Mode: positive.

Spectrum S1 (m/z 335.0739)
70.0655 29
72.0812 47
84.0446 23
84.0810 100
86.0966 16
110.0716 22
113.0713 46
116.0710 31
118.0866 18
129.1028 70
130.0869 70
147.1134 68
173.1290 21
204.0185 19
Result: Low-mass fragments fit 147.1134 C6H15N2O2+, 130.0869 C6H12NO2+, 129.1028 C6H13N2O+, 118.0866 C5H12NO2+, 116.0710 C5H10NO2+, 113.0713 C5H9N2O+, 110.0716 C5H8N3+, 86.0966 C5H12N+, 84.0810 C5H10N+, 84.0446 C4H6NO+, 72.0812 C4H10N+, 70.0655 C4H8N+. Possible markers: 110.0716 (histidine immonium), 86.0966 (leucine or isoleucine immonium), 84.0810 (lysine or pipecolate immonium). RT = 19 s

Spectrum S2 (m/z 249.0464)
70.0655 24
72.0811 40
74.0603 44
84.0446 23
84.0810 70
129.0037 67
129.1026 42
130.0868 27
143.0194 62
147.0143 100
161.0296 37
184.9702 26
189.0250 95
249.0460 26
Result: Losses from the precursor: C2H4O2 to 189.0250. RT = 19 s

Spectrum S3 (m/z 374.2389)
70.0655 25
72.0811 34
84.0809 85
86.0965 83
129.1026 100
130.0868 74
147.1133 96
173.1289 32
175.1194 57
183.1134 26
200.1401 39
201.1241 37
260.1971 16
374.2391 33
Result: Tentatively asparagylleucyllysine, CC(C)CC(NC(=O)C(N)CC(N)=O)C(=O)NC(CCCCN)C(=O)O or a related isomer (C16H31N5O5, [M+H]+). Estimated probability 0.52. RT = 20 s.
Fragment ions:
- 70.0655 C4H8N+
- 72.0811 C4H10N+
- 84.0809 C5H10N+
- 86.0965 C5H12N+
- 129.1026 C6H13N2O+
- 130.0868 C6H12NO2+
- 147.1133 C6H15N2O2+
- 173.1289 C8H17N2O2+
- 175.1194 C6H15N4O2+
- 183.1134 C9H15N2O2+
- 200.1401 C9H18N3O2+
- 201.1241 C9H17N2O3+
- 260.1971 C12H26N3O3+
- 374.2391 C16H32N5O5+ precursor
Possible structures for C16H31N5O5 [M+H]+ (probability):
- asparagylleucyllysine, CC(C)CC(NC(=O)C(N)CC(N)=O)C(=O)NC(CCCCN)C(=O)O 21%
- asparagylisoleucyllysine, CCC(C)C(NC(=O)C(N)CC(N)=O)C(=O)NC(CCCCN)C(=O)O 7%
- other 72%

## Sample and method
Sample origin: Mus musculus
Acquired on: Q Exactive
Material: feces
Dataset: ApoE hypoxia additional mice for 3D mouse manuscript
